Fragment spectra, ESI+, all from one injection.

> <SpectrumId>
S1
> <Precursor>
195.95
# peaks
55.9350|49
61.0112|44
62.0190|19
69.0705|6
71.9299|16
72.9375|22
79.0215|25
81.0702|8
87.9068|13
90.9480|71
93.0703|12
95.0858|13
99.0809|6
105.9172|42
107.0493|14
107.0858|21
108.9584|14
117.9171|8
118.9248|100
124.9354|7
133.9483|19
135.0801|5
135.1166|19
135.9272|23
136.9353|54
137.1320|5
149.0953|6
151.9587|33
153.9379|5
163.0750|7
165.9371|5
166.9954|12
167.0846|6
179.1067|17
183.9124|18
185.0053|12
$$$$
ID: Reads as iron adduct ion (FeC4H4N4S+). A better scan would help confirm this. Estimated probability 0.95. tR 184 s.

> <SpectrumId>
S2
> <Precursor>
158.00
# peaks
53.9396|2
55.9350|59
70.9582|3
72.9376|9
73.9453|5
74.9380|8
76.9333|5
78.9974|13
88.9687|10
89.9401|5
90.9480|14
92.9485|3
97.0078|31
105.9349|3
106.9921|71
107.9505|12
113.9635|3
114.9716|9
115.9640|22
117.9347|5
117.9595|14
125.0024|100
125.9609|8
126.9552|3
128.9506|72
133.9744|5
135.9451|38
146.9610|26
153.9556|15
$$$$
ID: Reads as inorganic or metal-containing ion. Estimated probability 0.80. tR 185 s.

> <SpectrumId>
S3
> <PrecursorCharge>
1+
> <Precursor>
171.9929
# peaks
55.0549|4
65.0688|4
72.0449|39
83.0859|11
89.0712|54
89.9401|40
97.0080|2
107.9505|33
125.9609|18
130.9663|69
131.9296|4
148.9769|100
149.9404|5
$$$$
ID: Reads as inorganic or metal-containing ion. Estimated probability 0.80. tR 186 s.

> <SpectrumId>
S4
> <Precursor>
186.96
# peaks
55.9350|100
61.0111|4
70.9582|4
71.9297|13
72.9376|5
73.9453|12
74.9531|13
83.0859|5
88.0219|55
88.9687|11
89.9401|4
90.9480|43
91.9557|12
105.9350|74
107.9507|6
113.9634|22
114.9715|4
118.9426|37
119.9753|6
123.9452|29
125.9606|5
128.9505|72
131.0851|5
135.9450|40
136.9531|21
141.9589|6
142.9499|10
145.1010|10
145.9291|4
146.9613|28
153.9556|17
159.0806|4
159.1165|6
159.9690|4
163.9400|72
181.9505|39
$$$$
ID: Reads as inorganic or metal-containing ion. Estimated probability 0.80. tR 186 s.

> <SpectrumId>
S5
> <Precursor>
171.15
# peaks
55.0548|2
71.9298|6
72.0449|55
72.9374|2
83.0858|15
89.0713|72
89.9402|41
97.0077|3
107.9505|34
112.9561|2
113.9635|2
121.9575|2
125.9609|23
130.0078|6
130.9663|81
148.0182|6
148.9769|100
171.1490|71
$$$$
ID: Low-mass fragments fit 89.0713 C3H9N2O+, 83.0858 C6H11+, 72.0449 C3H6NO+. tR 186 s.

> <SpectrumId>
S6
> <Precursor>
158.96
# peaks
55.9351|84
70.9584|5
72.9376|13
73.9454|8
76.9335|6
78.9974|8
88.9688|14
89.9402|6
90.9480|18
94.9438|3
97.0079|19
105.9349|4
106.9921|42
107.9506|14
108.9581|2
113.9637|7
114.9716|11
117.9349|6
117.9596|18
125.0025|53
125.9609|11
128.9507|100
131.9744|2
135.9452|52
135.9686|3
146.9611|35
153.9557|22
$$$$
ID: Reads as inorganic or metal-containing ion. Estimated probability 0.80. tR 187 s.

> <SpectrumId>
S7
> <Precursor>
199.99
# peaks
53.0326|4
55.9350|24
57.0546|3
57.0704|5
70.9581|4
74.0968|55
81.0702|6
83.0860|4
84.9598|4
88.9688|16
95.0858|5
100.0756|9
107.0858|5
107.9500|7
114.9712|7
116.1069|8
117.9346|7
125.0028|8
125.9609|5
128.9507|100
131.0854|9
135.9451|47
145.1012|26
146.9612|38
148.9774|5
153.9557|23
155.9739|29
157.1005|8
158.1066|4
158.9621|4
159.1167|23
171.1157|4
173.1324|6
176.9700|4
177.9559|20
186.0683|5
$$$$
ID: Reads as iron adduct ion (FeC4H13O3Cl+). Estimated probability 0.94. tR 187 s.

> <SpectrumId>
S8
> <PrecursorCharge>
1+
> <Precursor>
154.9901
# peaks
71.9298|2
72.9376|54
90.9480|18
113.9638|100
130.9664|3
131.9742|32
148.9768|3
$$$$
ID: Reads as inorganic or metal-containing ion. Estimated probability 0.80. tR 188 s.

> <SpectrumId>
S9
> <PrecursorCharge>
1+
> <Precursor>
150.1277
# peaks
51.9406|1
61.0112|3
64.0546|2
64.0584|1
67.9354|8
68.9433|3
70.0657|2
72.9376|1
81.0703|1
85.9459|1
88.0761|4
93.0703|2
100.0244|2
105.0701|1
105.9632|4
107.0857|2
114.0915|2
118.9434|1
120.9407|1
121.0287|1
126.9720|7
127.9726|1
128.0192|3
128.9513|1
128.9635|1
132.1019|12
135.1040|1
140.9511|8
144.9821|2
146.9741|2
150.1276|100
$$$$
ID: Low-mass fragments fit 107.0857 C8H11+, 105.0701 C8H9+, 93.0703 C7H9+, 81.0703 C6H9+, 70.0657 C4H8N+. tR 189 s.

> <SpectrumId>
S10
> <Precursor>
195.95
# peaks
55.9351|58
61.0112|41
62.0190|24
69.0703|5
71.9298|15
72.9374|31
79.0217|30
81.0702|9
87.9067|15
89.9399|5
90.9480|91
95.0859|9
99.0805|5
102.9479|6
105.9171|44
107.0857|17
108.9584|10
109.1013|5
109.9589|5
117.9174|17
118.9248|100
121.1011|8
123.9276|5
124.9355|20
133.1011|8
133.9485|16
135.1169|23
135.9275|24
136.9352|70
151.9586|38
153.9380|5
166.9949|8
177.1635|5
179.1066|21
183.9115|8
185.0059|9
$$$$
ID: Reads as inorganic or metal-containing ion. Estimated probability 0.80. tR 189 s.

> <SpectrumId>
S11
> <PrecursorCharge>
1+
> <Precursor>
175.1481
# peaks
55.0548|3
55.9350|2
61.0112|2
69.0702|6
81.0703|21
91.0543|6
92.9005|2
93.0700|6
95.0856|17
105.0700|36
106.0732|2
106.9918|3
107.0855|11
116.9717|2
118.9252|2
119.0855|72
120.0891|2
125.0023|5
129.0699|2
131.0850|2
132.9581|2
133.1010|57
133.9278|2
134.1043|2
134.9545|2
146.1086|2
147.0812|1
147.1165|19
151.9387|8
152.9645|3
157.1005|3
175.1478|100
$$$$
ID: Low-mass fragments fit 147.1165 C11H15+, 119.0855 C9H11+, 107.0855 C8H11+, 105.0700 C8H9+, 95.0856 C7H11+, 93.0700 C7H9+, 91.0543 C7H7+, 81.0703 C6H9+, 69.0702 C5H9+. tR 189 s.

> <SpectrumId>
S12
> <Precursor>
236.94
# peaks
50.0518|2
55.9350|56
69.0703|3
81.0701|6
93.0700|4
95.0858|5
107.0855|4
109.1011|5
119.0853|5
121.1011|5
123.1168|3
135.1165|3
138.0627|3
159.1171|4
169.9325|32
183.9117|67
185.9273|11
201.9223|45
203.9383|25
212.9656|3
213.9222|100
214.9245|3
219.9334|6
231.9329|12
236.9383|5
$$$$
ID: Reads as inorganic or metal-containing ion. Estimated probability 0.80. tR 189 s.

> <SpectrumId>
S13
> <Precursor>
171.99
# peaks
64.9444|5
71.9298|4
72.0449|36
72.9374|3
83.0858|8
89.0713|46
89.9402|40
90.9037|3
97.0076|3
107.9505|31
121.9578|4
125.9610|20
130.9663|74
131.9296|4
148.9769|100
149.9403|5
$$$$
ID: Reads as inorganic or metal-containing ion. Estimated probability 0.80. tR 189 s.

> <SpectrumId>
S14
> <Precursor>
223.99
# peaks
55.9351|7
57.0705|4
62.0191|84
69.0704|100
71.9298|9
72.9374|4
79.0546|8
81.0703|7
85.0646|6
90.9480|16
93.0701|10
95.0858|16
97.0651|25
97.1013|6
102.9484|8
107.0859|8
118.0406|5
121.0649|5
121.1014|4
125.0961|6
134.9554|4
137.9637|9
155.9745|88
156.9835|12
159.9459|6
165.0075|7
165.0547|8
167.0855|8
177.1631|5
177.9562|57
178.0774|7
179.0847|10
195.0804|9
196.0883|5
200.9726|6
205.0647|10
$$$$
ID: Reads as inorganic or metal-containing ion. A better scan would help confirm this. Estimated probability 0.78. tR 189 s.

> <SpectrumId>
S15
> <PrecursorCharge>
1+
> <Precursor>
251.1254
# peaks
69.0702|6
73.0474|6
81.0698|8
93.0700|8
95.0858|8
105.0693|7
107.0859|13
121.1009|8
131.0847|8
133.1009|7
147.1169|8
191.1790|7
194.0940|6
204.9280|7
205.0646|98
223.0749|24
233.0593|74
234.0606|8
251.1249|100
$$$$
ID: Low-mass fragments fit 107.0859 C8H11+, 95.0858 C7H11+, 93.0700 C7H9+, 81.0698 C6H9+, 69.0702 C5H9+. tR 190 s.

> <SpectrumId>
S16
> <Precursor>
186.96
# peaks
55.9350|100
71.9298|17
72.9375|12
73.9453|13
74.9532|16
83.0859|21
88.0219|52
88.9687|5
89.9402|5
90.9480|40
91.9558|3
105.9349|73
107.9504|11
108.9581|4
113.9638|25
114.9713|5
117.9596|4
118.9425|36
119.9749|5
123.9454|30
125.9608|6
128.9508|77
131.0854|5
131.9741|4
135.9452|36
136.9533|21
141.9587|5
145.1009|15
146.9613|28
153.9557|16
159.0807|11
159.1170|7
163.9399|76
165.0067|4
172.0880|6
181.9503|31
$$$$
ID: Reads as inorganic or metal-containing ion. Estimated probability 0.80. tR 190 s.

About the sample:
Source: Euphorbiaceae
Mass spectrometer: Q-Exactive Plus
Preparation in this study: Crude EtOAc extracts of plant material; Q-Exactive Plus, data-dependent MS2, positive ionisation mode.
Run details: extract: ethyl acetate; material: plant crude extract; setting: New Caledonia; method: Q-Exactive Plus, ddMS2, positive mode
Dataset: New Caledonian Euphorbiaceae part1
Tags: euphorbiaceae, new-caledonia
